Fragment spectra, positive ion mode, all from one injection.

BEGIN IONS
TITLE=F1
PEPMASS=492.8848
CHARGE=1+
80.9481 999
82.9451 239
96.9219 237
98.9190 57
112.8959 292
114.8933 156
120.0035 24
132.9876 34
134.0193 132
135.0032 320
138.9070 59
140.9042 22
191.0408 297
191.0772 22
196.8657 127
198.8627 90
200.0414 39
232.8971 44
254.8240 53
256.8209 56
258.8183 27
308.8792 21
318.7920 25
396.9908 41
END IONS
Likely inorganic or metal-containing ion. Retention 0.2 min.

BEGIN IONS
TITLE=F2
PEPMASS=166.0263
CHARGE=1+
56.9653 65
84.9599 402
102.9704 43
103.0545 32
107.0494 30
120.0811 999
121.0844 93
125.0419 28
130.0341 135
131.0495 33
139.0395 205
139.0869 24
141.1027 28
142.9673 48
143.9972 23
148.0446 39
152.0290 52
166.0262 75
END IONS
No annotation. Retention 0.9 min.

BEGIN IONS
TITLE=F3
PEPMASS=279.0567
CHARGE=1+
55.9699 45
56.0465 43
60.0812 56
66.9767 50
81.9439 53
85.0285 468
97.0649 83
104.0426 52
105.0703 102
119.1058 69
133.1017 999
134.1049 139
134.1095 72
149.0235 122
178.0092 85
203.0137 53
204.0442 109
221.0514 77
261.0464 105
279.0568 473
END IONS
Neutral losses: H2O to 261.0464. Fragments with one fitting formula: 60.0812 C3H10N+. Ranked ion formulas (unconfirmed): C9H16N2O4PS+ (score 0.31, explains 69%); C10H16ClN2O3S+ (score 0.11, explains 70%). Retention 2.2 min.

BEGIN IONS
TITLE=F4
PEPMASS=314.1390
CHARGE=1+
82.0653 36
94.0652 41 C6H8N+
110.0966 86 C7H12N+
154.0864 71 C8H12NO2+ (C10H8O2 lost)
155.0943 999
156.0976 84
182.0427 25
257.0747 28
271.0971 37
314.1391 109 precursor
END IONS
Best ion formula, uncertain: C18H20NO4+. Retention 2.6 min.

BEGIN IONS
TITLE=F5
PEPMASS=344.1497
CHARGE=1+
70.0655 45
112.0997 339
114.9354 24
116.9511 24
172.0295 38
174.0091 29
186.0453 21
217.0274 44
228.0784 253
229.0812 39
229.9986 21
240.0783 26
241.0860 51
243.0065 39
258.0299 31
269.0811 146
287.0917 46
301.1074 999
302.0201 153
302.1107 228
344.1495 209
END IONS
Reads as iron adduct ion (FeC13H31NO4Na+). A better scan would help confirm this. Retention 2.6 min.

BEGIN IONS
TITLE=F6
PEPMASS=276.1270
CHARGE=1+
55.9351 73
56.0500 79 C3H6N+
76.0220 90 C2H6NS+
93.0701 142 C7H9+ (C5H13NO4S lost)
95.0853 81 C7H11+ (C5H11NO4S lost)
97.0108 182 C5H5S+ (C7H17NO4 lost)
97.0649 81 C6H9O+ (C6H13NO3S lost)
109.1014 82 C8H13+ (C4H9NO4S lost)
115.0758 72 C6H11O2+ (C6H11NO2S lost)
123.1154 75
132.0119 218 C4H6NO2S+ (C8H16O2 lost)
135.9167 68
137.0966 107 C9H13O+ (C3H9NO3S lost)
151.0578 70 C9H11S+ (C3H11NO4 lost)
154.1230 188 C9H16NO+ (C3H6O3S lost)
172.1335 85 C9H18NO2+ (C3H4O2S lost)
184.0766 76
195.0842 99 C11H15OS+ (CH7NO3 lost)
212.1107 146 C11H18NOS+ (CH2O2 + H2O lost)
213.9233 279
214.7804 69
230.1215 189 C11H20NO2S+ (CH2O2 lost)
231.9337 81
236.9391 80
240.0775 69
258.1164 255 C12H20NO3S+ (H2O lost)
259.1000 98 C12H19O4S+ (NH3 lost)
276.1267 999 precursor
END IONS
Likely formula C12H21NO4S ([M+H]+, ion C12H22NO4S+). Retention 2.7 min.
Chance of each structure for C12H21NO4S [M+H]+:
  2-(7-carboxyheptyl)-1,3-thiazolidine-4-carboxylic acid, O=C(O)CCCCCCCC1NC(C(=O)O)CS1 (16%)
  something else (84%)

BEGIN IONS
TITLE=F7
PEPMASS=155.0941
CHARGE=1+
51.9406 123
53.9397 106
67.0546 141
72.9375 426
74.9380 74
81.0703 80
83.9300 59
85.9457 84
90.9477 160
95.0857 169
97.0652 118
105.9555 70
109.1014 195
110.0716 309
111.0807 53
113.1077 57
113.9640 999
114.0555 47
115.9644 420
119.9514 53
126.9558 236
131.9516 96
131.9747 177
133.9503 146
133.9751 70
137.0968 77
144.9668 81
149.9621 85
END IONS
Neutral losses: CH3NO to 110.0716. Fragments with one fitting formula: 111.0807 C7H11O+, 110.0716 C5H8N3+, 109.1014 C8H13+, 97.0652 C6H9O+, 95.0857 C7H11+, 81.0703 C6H9+. Retention 3.2 min.

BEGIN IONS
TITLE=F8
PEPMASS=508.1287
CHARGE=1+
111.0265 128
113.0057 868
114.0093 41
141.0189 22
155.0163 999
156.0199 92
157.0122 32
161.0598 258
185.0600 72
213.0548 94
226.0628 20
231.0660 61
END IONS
Unassigned. Retention 3.6 min.

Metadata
Sample origin: Homo sapiens
Mass spectrometer: Q Exactive
Study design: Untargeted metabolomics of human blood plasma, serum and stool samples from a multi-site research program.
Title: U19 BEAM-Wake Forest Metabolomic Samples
Keywords: Serum, Plasma, Fecal
MassIVE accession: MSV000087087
